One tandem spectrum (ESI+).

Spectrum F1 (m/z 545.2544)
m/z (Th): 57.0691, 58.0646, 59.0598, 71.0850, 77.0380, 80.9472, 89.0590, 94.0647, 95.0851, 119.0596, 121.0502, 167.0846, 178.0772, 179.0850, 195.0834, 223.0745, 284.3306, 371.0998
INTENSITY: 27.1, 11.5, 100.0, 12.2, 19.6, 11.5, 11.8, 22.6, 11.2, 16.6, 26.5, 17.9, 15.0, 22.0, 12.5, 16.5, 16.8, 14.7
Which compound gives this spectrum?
Fragments with one fitting formula: 94.0647 C6H8N+. No confident formula. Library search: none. It comes off at 19.5 min.

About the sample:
Organism listed for the study: Water
Method: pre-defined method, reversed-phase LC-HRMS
Material: river water passive sampler extract
